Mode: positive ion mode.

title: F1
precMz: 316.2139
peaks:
  84.0829: 2.69
  86.0952: 2.33
  87.0485: 1.76
  105.0337: 25.66  # C7H5O+
  106.0380: 1.80
  115.0388: 6.41  # C5H7O3+
  123.1154: 2.10
  137.0509: 1.90
  139.0455: 1.80
  144.0785: 2.10
  149.0605: 100.00  # C9H9O2+
  150.0637: 14.60
  159.0680: 4.32
  163.0944: 1.60
  165.0548: 2.83
  171.1493: 4.19
  173.1325: 5.39  # C13H17+
  176.0930: 4.06  # C7H14NO4+
  199.1863: 1.63
  216.1221: 9.67
  217.1383: 1.63
  225.1625: 1.70
  228.1184: 1.63
  248.1237: 1.83
  297.1784: 2.86
  306.1721: 1.70
  314.1781: 4.02
  316.2136: 36.84  # precursor
Interpretation: Best ion formula, uncertain: C16H30NO5+. This scan alone may not settle the call. Estimated probability 0.87. RT 2.7 min.

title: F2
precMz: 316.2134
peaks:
  81.0707: 3.48
  84.0791: 2.11
  97.0288: 1.63
  102.0910: 17.83  # C5H12NO+
  103.0942: 3.11
  105.0332: 27.05  # C7H5O+
  106.0388: 2.17
  115.0732: 1.97
  119.0847: 1.91
  123.1179: 5.33  # C9H15+
  132.0856: 1.65
  133.0305: 1.77
  149.0611: 100.00  # C9H9O2+
  150.0628: 7.79
  151.0646: 1.74
  165.0541: 1.63
  166.0583: 1.77
  179.0443: 2.11
  182.0998: 1.91
  186.1023: 1.63
  194.0595: 6.16
  195.0609: 1.65
  197.0785: 1.83
  227.0938: 2.54
  269.0414: 1.57
  300.1830: 1.80
  314.1997: 1.88
  316.2139: 21.17  # precursor
Interpretation: Best ion formula, uncertain: C16H30NO5+. This scan alone may not settle the call. Estimated probability 0.83. RT 2.7 min.
Ranked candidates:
COC(=O)CCC(=O)OCCN1C(C)(C)CC(O)CC1(C)C as [M+H]+: 28%
CCCCCC(=O)CCC1C(O)CC(=O)C1CCC(=O)O as [M+NH4]+: 4%
C=C(CC(=O)OC)OOCCN1C(C)(C)CC(O)CC1(C)C as [M+H]+: 3%
something else: 65%

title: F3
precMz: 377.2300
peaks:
  83.0494: 9.39  # C5H7O+
  86.0969: 5.74  # C5H12N+
  95.0869: 7.84  # C7H11+
  103.0544: 6.29  # C8H7+
  122.0633: 7.39
  126.0909: 5.11  # C7H12NO+
  133.0668: 7.20
  142.0878: 9.30  # C7H12NO2+
  149.0654: 8.20
  154.1163: 6.29
  164.1079: 30.98  # C10H14NO+
  166.1241: 29.08  # C10H16NO+
  170.0823: 6.29  # C8H12NO3+
  182.1173: 10.75  # C10H16NO2+
  200.1290: 39.92  # C10H18NO3+
  202.1407: 5.65
  218.1357: 7.02
  241.1560: 5.74  # C12H21N2O3+
  309.1847: 8.20  # C16H25N2O4+ (CH8O3 lost)
  323.1994: 100.00  # C17H27N2O4+ (3 H2O lost)
  324.2018: 8.20
  339.1989: 6.74
  341.2036: 8.29
  357.1848: 7.11
  358.2066: 5.56
  359.2207: 7.75  # C17H31N2O6+ (H2O lost)
  360.2198: 7.93
  377.2302: 9.03  # precursor
Interpretation: C17H33N2O7+; most likely C17H32N2O7 as [M+H]+. No structure assigned. This scan alone may not settle the call. Estimated probability 0.76. RT 2.7 min.

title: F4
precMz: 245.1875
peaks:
  85.0475: 2.41
  86.0965: 100.00  # C5H12N+
  87.1014: 8.80
  93.0703: 2.41
  94.9646: 2.82
  95.0482: 27.00
  95.0876: 4.87
  99.0444: 4.46  # C5H7O2+
  122.0259: 2.70
  124.0489: 2.46
  130.9776: 2.82
  131.0549: 3.93
  132.1051: 3.81
  137.0795: 2.58
  142.0921: 2.64
  153.0921: 15.61  # C9H13O2+ (C3H12N2O lost)
  154.0313: 2.93
  160.9912: 2.46
  165.0878: 2.88
  171.0470: 2.99
  175.0763: 3.64
  181.0448: 2.46
  200.1835: 4.87
  204.0552: 3.11
  211.0959: 3.70
  211.1355: 6.51
  227.1600: 2.88
  235.0829: 2.41
Interpretation: C12H25N2O3+; most likely C12H24N2O3 as [M+H]+. No structure assigned. Likely class: Carboxylic acids and derivatives. Estimated probability 0.90. RT 2.7 min.
Ranked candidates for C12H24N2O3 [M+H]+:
Leucylleucine, CC(C)CC(N)C(=O)NC(CC(C)C)C(=O)O: 21%
H-Leu-Ile-OH, CCC(C)C(NC(=O)C(N)CC(C)C)C(=O)O: 5%
2-[[(2S)-2-amino-4-methylpentanoyl]amino]hexanoic acid, CCCCC(NC(=O)C(N)CC(C)C)C(=O)O: 5%
something else: 69%

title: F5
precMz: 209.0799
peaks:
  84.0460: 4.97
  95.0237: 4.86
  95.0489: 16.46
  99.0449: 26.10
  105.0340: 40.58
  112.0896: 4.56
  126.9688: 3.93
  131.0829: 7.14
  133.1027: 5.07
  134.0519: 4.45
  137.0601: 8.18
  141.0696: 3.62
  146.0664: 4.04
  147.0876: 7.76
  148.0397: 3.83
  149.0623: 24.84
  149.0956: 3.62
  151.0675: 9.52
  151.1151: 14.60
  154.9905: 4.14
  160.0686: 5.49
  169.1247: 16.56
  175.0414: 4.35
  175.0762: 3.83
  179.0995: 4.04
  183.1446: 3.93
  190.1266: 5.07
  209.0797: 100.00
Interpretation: Best ion formula, uncertain: C9H14NaO4+. This scan alone may not settle the call. RT 2.8 min.

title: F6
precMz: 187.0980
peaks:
  84.9581: 31.59
  86.0953: 8.58
  91.0526: 8.80
  95.0859: 35.21  # C7H11+ (C2H4O4 lost)
  97.0650: 21.67  # C6H9O+ (C3H6O3 lost)
  102.9646: 9.25
  105.0360: 10.61
  108.0827: 8.80
  116.9723: 9.03
  123.0806: 100.00  # C8H11O+ (CH2O2 + H2O lost)
  125.0963: 9.25  # C8H13O+ (CH2O3 lost)
  128.9537: 9.03
  139.0835: 8.12
  141.0915: 22.12  # C8H13O2+ (CH2O2 lost)
  147.0208: 8.58
  147.0453: 9.03
  151.0773: 68.41  # C9H11O2+ (2 H2O lost)
  152.0777: 14.00
  153.0299: 9.25
  155.0373: 9.25
  155.0898: 17.38
  159.0506: 8.58
  168.0149: 9.25
  168.0842: 8.12
  169.0865: 54.83  # C9H13O3+ (H2O lost)
  171.0942: 11.96
  181.1261: 9.25
  187.0989: 38.38  # precursor
Interpretation: Best ion formula, uncertain: C9H15O4+. Estimated probability 0.83. RT 2.8 min.

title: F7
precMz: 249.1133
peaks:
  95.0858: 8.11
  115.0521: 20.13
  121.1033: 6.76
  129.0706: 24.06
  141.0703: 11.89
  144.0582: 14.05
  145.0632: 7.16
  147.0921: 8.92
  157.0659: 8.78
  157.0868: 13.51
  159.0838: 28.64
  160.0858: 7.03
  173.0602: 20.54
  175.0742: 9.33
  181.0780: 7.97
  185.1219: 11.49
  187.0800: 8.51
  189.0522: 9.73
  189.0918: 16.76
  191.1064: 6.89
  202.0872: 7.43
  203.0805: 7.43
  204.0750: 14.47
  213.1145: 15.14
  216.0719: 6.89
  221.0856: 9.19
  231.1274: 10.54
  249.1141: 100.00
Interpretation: Best ion formula, uncertain: C14H17O4+. RT 2.8 min.

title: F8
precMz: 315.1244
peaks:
  79.0541: 1.82
  83.0891: 2.80
  86.0965: 3.31
  99.0461: 3.20
  105.0337: 36.94  # C7H5O+
  116.0652: 2.17
  118.0654: 2.45
  125.0613: 2.05
  149.0608: 100.00  # C9H9O2+
  150.0653: 15.15
  151.0736: 2.92
  153.0681: 1.93
  153.0919: 2.45
  157.1382: 1.93
  165.0536: 2.88
  169.1064: 2.88
  205.0949: 3.79
  215.1466: 3.12
  225.0556: 1.97
  237.0232: 1.97
  239.1781: 1.97
  243.0534: 2.21
  278.1773: 2.09
  279.0313: 2.05
  279.1440: 3.08
  296.1868: 6.87
  313.1658: 2.33
  313.2191: 1.93
Interpretation: [M+H]+ of C18H18O5; probably Diethylene glycol dibenzoate, O=C(OCCOCCOC(=O)c1ccccc1)c1ccccc1 or a near isomer. Estimated probability 0.85. RT 2.8 min.
Ranked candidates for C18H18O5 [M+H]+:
Diethylene glycol dibenzoate, O=C(OCCOCCOC(=O)c1ccccc1)c1ccccc1: 42%
something else: 58%

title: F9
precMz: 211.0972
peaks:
  80.9670: 7.62
  83.0434: 8.73
  89.0573: 6.88
  92.0513: 8.18
  95.0858: 7.43  # C7H11+
  105.0337: 97.75  # C7H5O+
  107.0507: 7.06  # C7H7O+
  109.0304: 6.69
  122.0673: 7.81
  126.8741: 8.00
  135.0844: 7.43
  139.1158: 6.69
  142.1055: 8.00
  149.0611: 100.00  # C9H9O2+ (C2H6O2 lost)
  149.0987: 7.06
  150.0661: 17.66
  155.1084: 7.62  # C9H15O2+ (C2O2 lost)
  156.0620: 8.36
  168.1109: 7.06
  176.0545: 8.18
  189.0784: 6.88
  191.0658: 8.18
  192.1408: 9.67
  193.0857: 24.72  # C11H13O3+ (H2O lost)
  193.1250: 9.85
  195.0903: 12.45
  201.0329: 7.43
  203.0658: 6.88
Interpretation: C11H15O4+; most likely C11H14O4 as [M+H]+. No structure assigned. Estimated probability 0.82. RT 2.8 min.
Ranked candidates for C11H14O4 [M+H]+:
2-(2-Hydroxyethoxy)ethyl benzoate, O=C(OCCOCCO)c1ccccc1: 21%
something else: 79%

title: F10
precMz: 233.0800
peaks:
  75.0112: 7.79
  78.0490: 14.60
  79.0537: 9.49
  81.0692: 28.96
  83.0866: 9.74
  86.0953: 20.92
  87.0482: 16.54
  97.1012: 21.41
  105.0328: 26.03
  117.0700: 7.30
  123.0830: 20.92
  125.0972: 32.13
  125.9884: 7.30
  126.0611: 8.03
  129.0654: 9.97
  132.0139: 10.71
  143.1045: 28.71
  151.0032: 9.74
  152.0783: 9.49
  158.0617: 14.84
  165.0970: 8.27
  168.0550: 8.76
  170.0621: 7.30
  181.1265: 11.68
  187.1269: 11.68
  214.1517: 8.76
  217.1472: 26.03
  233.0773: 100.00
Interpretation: By mass alone: 97.1012 C7H13+, 83.0866 C6H11+. RT 2.8 min.

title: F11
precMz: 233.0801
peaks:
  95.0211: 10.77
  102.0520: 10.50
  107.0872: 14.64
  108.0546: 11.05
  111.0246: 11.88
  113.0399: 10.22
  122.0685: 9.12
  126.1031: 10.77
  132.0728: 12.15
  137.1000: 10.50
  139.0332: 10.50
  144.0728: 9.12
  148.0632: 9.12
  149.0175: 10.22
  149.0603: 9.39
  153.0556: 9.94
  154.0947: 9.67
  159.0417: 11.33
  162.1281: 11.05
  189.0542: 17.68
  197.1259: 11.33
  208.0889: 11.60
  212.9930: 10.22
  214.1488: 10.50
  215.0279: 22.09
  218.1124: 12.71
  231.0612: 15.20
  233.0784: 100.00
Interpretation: By mass alone: 113.0399 C9H5+, 107.0872 C8H11+. RT 2.9 min.

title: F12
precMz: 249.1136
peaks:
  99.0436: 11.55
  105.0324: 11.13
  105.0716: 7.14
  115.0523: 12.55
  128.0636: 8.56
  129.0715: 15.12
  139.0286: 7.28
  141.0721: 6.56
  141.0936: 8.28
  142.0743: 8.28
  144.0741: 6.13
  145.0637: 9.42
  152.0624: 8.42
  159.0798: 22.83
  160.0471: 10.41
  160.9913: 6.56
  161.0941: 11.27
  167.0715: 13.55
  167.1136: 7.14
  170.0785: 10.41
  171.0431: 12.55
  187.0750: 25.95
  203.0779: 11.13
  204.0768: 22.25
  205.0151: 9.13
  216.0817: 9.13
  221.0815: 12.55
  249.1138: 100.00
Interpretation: Best ion formula, uncertain: C14H17O4+. RT 2.9 min.

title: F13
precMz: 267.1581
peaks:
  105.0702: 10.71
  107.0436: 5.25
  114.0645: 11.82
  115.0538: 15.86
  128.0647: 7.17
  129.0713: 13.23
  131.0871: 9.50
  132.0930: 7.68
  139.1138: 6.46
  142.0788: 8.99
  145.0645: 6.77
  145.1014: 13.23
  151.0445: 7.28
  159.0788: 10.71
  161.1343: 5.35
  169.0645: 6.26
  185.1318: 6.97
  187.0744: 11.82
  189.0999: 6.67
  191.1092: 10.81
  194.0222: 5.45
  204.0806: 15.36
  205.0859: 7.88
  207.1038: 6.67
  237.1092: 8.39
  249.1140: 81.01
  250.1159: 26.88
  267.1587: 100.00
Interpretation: Best ion formula, uncertain: C15H23O4+. This scan alone may not settle the call. RT 2.9 min.

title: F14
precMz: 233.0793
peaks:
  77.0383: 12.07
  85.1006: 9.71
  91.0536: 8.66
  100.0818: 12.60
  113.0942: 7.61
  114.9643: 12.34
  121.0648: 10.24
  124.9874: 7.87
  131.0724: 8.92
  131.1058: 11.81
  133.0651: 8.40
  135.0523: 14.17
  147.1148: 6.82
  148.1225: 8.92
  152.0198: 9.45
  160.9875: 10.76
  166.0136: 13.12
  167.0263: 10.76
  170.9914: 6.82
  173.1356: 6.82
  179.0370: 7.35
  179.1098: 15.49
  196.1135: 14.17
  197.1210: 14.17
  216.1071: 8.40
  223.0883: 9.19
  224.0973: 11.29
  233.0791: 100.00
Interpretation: Best ion formula, uncertain: C11H14NaO4+. This scan alone may not settle the call. Much of the strong signal is not assigned to this ion. RT 2.9 min.

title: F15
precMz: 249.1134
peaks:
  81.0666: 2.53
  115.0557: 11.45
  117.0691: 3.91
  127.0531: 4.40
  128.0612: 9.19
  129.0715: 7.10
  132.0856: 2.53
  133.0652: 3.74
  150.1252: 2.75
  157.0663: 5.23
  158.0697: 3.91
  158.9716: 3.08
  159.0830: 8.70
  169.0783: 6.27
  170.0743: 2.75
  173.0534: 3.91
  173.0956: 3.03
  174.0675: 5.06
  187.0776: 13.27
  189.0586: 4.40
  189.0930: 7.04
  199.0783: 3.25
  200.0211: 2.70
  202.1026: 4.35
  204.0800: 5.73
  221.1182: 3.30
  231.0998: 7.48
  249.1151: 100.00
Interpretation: Composition C14H17O4+; not identified further. RT 2.9 min.

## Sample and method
Source: Homo sapiens
MS platform: maXis
Recent antibiotic use: <1 month
Material: stool
Extract: ethanol extraction
Project: CMI - UVA Fecal Metabolomics 10.11.2018
